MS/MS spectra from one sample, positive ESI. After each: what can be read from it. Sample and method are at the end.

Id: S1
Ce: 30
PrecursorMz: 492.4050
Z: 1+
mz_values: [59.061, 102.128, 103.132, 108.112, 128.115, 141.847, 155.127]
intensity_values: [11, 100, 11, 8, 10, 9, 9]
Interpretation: Low-mass fragments fit 102.128 C6H16N+, 59.061 C2H7N2+. No confident formula. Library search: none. Retention time: 8.4 min.

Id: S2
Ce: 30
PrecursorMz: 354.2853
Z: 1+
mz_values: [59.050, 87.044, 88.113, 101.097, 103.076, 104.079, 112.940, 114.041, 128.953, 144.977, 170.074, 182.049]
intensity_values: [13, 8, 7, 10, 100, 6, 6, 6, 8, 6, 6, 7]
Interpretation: Ion C17H40NO6+, likely [M+NH4]+ of C17H36O6; structure open. Class: Organooxygen compounds. A better scan would help confirm this. Retention time: 8.4 min.
Fragment ions: 59.050 C3H7O+; 87.044 C4H7O2+; 101.097 C6H13O+; 103.076 C5H11O2+
Structure candidates for C17H36O6 [M+NH4]+, most likely first: CCCCOCCOCCOCOCCOCCOCCCC, p=0.38; other, p=0.62

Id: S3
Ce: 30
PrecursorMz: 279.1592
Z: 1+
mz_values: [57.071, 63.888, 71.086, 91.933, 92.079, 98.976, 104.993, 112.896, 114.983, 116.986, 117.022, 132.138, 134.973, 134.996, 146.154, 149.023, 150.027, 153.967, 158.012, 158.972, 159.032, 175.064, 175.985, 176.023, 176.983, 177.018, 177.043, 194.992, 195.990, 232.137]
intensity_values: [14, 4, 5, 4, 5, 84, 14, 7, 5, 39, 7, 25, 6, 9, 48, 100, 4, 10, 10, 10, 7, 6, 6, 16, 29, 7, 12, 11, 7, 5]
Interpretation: [M+H]+ of C16H22O4; a weak lead is Dibutyl phthalate, CCCCOC(=O)c1ccccc1C(=O)OCCCC or something close to it. Some main peaks are unassigned, so the spectrum may be mixed. Retention time: 8.4 min.

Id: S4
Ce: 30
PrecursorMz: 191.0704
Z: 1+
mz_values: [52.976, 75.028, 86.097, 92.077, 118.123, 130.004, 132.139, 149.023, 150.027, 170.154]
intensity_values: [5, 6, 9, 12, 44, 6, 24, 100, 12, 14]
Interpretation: Losses from the precursor: C3H6 to 149.023. Low-mass fragments fit 86.097 C5H12N+. No confident formula. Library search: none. Retention time: 8.4 min.

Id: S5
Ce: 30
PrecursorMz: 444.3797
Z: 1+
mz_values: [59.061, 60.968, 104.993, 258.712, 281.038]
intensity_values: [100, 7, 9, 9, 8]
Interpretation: Low-mass fragments fit 59.061 C2H7N2+. Formula candidates: C24H50N3O4+ (60% of fragment height). If right, neutral C24H49N3O4, [M+H]+. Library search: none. Retention time: 8.4 min.

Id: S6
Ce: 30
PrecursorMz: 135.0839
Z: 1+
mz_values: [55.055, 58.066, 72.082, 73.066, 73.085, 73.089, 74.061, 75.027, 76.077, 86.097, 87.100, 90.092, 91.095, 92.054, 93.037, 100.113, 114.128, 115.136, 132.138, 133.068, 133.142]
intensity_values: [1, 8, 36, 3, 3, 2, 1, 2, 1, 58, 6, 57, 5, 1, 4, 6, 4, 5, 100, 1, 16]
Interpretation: Low-mass fragments fit 72.082 C4H10N+. No confident formula. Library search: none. Retention time: 8.4 min.

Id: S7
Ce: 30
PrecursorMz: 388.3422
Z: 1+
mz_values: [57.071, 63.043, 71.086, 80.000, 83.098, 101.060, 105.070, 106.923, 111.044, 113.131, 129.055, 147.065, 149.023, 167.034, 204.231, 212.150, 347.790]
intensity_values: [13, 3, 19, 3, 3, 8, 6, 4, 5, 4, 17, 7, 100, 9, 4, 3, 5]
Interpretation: The ion is C22H46NO4+. Retention time: 8.5 min.

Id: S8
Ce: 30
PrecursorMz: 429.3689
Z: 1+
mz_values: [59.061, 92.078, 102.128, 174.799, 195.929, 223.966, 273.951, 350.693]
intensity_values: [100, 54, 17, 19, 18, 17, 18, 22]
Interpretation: Ion formula probably C24H49N2O4+. Another ion of the same compound would help confirm this. Some main peaks are unassigned, so the spectrum may be mixed. Retention time: 8.5 min.

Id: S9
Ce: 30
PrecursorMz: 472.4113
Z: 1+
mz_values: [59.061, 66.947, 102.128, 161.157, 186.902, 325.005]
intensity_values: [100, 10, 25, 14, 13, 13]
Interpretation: Low-mass fragments fit 102.128 C6H16N+, 59.061 C2H7N2+. No confident formula. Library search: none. Retention time: 8.5 min.

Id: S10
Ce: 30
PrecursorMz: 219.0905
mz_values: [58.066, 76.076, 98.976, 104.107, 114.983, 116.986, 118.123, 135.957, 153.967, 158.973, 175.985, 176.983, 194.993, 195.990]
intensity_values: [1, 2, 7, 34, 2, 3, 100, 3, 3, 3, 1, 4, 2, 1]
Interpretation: Low-mass fragments fit 118.123 C6H16NO+, 104.107 C5H14NO+. Often a marker: 104.107 (choline); isomers are possible. No confident formula. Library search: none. The spectrum may be mixed. Retention time: 8.5 min.

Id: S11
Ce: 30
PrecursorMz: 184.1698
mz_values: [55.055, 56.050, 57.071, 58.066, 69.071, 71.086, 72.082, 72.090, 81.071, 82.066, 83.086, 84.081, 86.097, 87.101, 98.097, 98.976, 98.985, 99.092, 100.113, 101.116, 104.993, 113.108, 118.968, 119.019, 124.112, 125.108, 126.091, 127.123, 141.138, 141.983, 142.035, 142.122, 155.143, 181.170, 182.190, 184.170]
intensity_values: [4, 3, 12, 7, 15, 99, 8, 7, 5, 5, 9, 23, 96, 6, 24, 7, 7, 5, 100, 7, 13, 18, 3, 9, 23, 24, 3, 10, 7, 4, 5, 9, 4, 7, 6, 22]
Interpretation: Ion C11H22NO+, likely [M+H]+ of C11H21NO; structure open. The spectrum may be mixed. Retention time: 8.5 min.
Fragment ions: 55.055 C4H7+; 57.071 C4H9+; 58.066 C3H8N+; 69.071 C5H9+; 71.086 C5H11+; 72.082 C4H10N+; 81.071 C6H9+; 82.066 C5H8N+; 83.086 C6H11+; 84.081 C5H10N+; 86.097 C5H12N+ (C6H10O lost); 98.097 C6H12N+ (C5H10O lost); 100.113 C6H14N+ (C5H8O lost); 124.112 C8H14N+ (C3H8O lost); 142.122 C8H16NO+ (C3H6 lost); 184.170 C11H22NO+ precursor

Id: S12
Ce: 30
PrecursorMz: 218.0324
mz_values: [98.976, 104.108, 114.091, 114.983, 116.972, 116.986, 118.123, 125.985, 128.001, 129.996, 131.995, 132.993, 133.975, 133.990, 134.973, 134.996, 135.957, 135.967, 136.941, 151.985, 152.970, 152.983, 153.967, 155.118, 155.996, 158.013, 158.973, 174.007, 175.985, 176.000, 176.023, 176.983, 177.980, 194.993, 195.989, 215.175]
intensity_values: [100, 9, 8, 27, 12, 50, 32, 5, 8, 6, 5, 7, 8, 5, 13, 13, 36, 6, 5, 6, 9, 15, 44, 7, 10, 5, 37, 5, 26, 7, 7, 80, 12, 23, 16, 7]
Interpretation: Likely inorganic or metal-containing ion. The spectrum may be mixed. Retention time: 8.5 min.

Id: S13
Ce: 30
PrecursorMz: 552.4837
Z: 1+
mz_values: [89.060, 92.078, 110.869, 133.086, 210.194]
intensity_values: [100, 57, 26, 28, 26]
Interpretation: Ion formula probably C30H66NO7+. Retention time: 8.5 min.
Structure candidates for C30H62O7 [M+NH4]+, most likely first: CCCCCCCCCCCCCCCCCCOCCOCCOCCOCCOCCOCCO, p=0.37; other, p=0.63

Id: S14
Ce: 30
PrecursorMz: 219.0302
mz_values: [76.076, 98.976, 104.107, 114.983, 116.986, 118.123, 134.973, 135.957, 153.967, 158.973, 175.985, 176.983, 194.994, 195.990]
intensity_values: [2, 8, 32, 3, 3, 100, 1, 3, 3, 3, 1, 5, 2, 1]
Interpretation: No confident formula. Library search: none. The spectrum may be mixed. Retention time: 8.6 min.

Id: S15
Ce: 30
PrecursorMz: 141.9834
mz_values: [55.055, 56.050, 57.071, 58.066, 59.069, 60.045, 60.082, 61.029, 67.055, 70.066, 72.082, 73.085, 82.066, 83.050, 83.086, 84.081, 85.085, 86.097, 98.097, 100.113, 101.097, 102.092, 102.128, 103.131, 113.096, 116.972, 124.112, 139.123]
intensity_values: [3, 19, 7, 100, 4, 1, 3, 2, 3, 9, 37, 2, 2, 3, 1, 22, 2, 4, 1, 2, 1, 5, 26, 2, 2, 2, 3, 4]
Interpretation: No confident formula. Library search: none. The spectrum may be mixed. Retention time: 8.6 min.

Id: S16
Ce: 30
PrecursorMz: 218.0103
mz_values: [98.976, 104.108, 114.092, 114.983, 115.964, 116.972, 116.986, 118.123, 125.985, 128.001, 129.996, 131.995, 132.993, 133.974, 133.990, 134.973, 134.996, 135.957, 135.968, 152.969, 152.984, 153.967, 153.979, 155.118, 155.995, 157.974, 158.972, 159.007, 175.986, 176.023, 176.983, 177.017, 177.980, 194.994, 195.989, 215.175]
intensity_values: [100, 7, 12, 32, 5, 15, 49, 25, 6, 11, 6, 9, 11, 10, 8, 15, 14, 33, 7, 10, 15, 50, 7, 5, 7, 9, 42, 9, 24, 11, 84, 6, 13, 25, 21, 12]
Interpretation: Likely inorganic or metal-containing ion. The spectrum may be mixed. Retention time: 8.6 min.

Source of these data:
Organism: Homo sapiens
Mass spectrometer: Thermo Q Exactive Orbitrap
Study design: Untargeted lipidomics of three human cell types (THP1, K562 and mobilized peripheral blood CD34+ cells) at baseline, focusing on phospholipids relevant to endosomal antiviral immunity. The design compares cell types, each with three replicates, in both ionisation polarities.
Strain: mobilized peripheral blood CD34+ cells
Material: cultured cells
This injection: chromatography: Reversed phase; ACQUITY UPLC HSS T3 (150 x 2.1mm,1.8um); group: mPB-CD34+
Project: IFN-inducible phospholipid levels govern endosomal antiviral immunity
